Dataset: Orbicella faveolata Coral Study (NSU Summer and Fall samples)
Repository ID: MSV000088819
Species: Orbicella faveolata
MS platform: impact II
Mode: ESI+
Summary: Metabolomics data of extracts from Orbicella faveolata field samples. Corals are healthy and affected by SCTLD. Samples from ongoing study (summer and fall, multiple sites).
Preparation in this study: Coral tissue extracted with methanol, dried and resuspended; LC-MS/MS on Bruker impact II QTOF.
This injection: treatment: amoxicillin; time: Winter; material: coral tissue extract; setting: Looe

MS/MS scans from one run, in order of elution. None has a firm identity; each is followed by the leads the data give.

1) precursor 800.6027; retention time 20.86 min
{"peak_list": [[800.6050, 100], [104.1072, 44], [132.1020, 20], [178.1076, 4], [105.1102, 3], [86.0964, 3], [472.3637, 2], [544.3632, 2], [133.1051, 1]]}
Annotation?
Ion formula probably C48H82NO8+.
Assigned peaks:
  86.0964: C5H12N+
  104.1072: C5H14NO+
  132.1020: C6H14NO2+
  178.1076: C7H16NO4+
  472.3637: C26H50NO6+
  544.3632: C32H50NO6+
  800.6050: precursor

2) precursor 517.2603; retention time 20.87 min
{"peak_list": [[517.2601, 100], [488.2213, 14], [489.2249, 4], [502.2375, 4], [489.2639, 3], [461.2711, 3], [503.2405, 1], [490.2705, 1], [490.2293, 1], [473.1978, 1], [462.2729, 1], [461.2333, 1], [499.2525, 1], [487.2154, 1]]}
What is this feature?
Ion formula probably C33H33N4O2+.
Assigned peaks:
  461.2333: C30H29N4O+ (C3H4O lost)
  461.2711: C31H33N4+ (C2O2 lost)
  473.1978: C30H25N4O2+ (C3H8 lost)
  488.2213: C31H28N4O2+•
  489.2639: C32H33N4O+ (CO lost)
  502.2375: C32H30N4O2+•
  517.2601: precursor
Ranked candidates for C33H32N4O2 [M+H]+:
  C=Cc1c(C)c2cc3nc4c5c6[nH]c(cc7nc(cc1[nH]2)C(C)=C7CC)c(C)c6C(=O)C5=C(O)CCC4C3C, p=0.44
  something else, p=0.56

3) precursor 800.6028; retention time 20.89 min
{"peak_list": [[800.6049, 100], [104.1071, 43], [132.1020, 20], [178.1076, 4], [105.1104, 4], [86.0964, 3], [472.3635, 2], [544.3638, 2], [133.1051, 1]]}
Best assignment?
Ion formula probably C48H82NO8+.
Assigned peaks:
  86.0964: C5H12N+
  104.1071: C5H14NO+
  132.1020: C6H14NO2+
  178.1076: C7H16NO4+
  472.3635: C26H50NO6+
  544.3638: C32H50NO6+
  800.6049: precursor

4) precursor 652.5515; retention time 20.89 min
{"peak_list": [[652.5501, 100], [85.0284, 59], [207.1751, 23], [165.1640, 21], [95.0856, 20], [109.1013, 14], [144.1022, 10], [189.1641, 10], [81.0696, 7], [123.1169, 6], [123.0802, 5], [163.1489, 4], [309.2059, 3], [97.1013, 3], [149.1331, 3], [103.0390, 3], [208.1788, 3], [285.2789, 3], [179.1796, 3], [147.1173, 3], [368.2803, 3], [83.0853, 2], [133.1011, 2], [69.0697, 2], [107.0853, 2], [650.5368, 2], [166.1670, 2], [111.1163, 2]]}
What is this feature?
Likely formula C39H74NO6 ([M]+, ion C39H74NO6+). A better scan would help confirm this.
Assigned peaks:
  81.0696: C6H9+
  83.0853: C6H11+
  85.0284: C4H5O2+
  95.0856: C7H11+
  97.1013: C7H13+
  103.0390: C4H7O3+
  109.1013: C8H13+
  123.0802: C8H11O+
  123.1169: C9H15+
  144.1022: C7H14NO2+
  147.1173: C11H15+
  149.1331: C11H17+
  163.1489: C12H19+
  165.1640: C12H21+
  179.1796: C13H23+
  189.1641: C14H21+
  207.1751: C14H23O+
  285.2789: C18H37O2+
  309.2059: C18H29O4+
  368.2803: C21H38NO4+
  652.5501: precursor

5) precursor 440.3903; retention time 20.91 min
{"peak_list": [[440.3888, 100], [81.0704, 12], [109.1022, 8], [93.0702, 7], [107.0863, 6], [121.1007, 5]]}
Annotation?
Ion formula probably C30H50NO+. A better scan would help confirm this.
Assigned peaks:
  81.0704: C6H9+
  93.0702: C7H9+
  107.0863: C8H11+
  121.1007: C9H13+
  440.3888: precursor

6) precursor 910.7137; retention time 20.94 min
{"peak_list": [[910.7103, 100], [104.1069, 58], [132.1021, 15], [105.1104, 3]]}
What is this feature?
Ion formula probably C56H96NO8+.
Assigned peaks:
  104.1069: C5H14NO+
  132.1021: C6H14NO2+
  910.7103: precursor

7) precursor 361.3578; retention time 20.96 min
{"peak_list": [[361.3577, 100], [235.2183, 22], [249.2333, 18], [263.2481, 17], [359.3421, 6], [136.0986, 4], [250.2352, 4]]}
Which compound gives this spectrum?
Likely formula C24H44N2 ([M+H]+, ion C24H45N2+). A better scan would help confirm this.
Assigned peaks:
  136.0986: C8H12N2+•
  249.2333: C16H29N2+
  263.2481: C17H31N2+ (C7H14 lost)
  361.3577: precursor

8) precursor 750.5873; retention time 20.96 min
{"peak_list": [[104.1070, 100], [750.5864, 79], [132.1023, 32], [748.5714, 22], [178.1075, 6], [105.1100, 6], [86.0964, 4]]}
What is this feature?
Likely formula C44H79NO8 ([M+H]+, ion C44H80NO8+).
Assigned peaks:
  86.0964: C5H12N+
  104.1070: C5H14NO+
  132.1023: C6H14NO2+
  178.1075: C7H16NO4+
  750.5864: precursor

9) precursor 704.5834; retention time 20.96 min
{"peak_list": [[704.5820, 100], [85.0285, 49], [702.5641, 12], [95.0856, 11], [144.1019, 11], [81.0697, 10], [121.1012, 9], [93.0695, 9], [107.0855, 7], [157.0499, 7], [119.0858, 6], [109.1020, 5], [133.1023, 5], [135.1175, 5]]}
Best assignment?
Tentative formulas, best first: C43H78NO6+, score 0.57. Under C43H78NO6+: fragments: 157.0499 C7H9O4+, 135.1175 C10H15+, 121.1012 C9H13+, 119.0858 C9H11+, 109.1020 C8H13+, 107.0855 C8H11+, 95.0856 C7H11+, 93.0695 C7H9+, 85.0285 C4H5O2+, 81.0697 C6H9+. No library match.

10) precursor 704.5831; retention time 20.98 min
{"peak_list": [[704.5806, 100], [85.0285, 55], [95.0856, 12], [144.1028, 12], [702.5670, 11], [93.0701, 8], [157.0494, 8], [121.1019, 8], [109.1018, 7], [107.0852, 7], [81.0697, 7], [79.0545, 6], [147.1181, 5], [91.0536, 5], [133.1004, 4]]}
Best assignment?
Fragments with one fitting formula: 157.0494 C7H9O4+, 109.1018 C8H13+, 107.0852 C8H11+, 95.0856 C7H11+, 93.0701 C7H9+, 91.0536 C7H7+, 85.0285 C4H5O2+, 81.0697 C6H9+, 79.0545 C6H7+. No confident formula. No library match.

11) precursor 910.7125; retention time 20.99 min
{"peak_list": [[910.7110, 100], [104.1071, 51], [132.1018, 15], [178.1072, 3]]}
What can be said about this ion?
Ion formula probably C56H96NO8+.
Assigned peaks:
  104.1071: C5H14NO+
  132.1018: C6H14NO2+
  178.1072: C7H16NO4+
  910.7110: precursor

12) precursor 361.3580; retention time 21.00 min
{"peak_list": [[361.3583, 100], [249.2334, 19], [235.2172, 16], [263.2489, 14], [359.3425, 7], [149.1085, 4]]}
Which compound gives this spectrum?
The ion is C24H45N2+. A better scan would help confirm this.

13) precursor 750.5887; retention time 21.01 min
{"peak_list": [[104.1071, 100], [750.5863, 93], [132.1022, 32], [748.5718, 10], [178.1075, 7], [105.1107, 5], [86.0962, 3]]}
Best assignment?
Likely formula C44H79NO8 ([M+H]+, ion C44H80NO8+).
Assigned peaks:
  104.1071: C5H14NO+
  132.1022: C6H14NO2+
  178.1075: C7H16NO4+
  750.5863: precursor

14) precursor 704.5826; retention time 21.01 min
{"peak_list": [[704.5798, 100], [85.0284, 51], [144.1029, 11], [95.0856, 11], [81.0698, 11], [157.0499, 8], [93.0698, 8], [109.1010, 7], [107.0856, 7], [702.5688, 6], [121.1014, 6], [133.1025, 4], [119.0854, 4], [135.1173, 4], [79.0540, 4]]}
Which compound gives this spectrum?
Tentative formulas, best first: C43H78NO6+, score 0.89. Under C43H78NO6+: peaks explained: 157.0499 C7H9O4+, 135.1173 C10H15+, 121.1014 C9H13+, 119.0854 C9H11+, 109.1010 C8H13+, 107.0856 C8H11+, 95.0856 C7H11+, 93.0698 C7H9+, 85.0284 C4H5O2+, 81.0698 C6H9+, 79.0540 C6H7+. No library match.

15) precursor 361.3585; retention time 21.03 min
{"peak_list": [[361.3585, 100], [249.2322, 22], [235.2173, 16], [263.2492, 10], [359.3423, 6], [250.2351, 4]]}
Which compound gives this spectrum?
Likely formula C24H44N2 ([M+H]+, ion C24H45N2+). A better scan would help confirm this.
Assigned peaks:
  235.2173: C15H27N2+
  249.2322: C16H29N2+
  361.3585: precursor

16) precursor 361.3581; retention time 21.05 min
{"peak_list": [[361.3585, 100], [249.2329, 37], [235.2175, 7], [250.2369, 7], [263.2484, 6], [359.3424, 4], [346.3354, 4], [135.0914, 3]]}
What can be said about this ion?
Likely formula C24H44N2 ([M+H]+, ion C24H45N2+).
Assigned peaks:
  135.0914: C8H11N2+
  235.2175: C15H27N2+
  249.2329: C16H29N2+
  263.2484: C17H31N2+ (C7H14 lost)
  361.3585: precursor
Ranked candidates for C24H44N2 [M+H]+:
  1-N,3-N-dimethyl-1-N,3-N-dioctylbenzene-1,3-diamine, CCCCCCCCN(C)c1cccc(N(C)CCCCCCCC)c1, p=0.06
  CCCCCCCCCc1nc(C)c(CCCCCCCCC)nc1C (in silico), p=0.04
  something else, p=0.90

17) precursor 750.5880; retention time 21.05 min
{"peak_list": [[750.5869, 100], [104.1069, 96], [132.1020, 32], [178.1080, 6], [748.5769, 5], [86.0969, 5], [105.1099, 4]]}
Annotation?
Likely formula C44H79NO8 ([M+H]+, ion C44H80NO8+).
Assigned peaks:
  86.0969: C5H12N+
  104.1069: C5H14NO+
  132.1020: C6H14NO2+
  178.1080: C7H16NO4+
  750.5869: precursor

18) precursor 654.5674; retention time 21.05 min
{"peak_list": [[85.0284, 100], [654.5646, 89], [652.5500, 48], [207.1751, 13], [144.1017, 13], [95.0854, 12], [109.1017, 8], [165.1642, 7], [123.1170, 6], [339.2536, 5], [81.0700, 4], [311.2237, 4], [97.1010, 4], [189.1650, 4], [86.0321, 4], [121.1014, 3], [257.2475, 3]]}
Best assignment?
Tentative formulas, best first: C39H76NO6+, score 0.67. Under C39H76NO6+: peaks explained: 339.2536 C20H35O4+, 207.1751 C14H23O+, 165.1642 C12H21+, 123.1170 C9H15+, 109.1017 C8H13+, 95.0854 C7H11+, 85.0284 C4H5O2+, 81.0700 C6H9+. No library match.

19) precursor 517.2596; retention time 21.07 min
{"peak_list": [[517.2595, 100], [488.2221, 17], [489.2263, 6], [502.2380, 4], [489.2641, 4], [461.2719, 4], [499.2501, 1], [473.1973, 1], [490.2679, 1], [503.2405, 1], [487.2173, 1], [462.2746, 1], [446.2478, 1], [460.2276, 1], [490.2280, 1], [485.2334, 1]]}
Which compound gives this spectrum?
Ion formula probably C33H33N4O2+.
Assigned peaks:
  446.2478: C32H32NO+ (CHN3O lost)
  460.2276: C32H30NO2+ (CH3N3 lost)
  473.1973: C30H25N4O2+ (C3H8 lost)
  488.2221: C31H28N4O2+•
  489.2641: C32H33N4O+ (CO lost)
  499.2501: C33H31N4O+ (H2O lost)
  502.2380: C32H30N4O2+•
  517.2595: precursor
Ranked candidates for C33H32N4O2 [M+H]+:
  C=Cc1c(C)c2cc3nc4c5c6[nH]c(cc7nc(cc1[nH]2)C(C)=C7CC)c(C)c6C(=O)C5=C(O)CCC4C3C, p=0.44
  something else, p=0.56
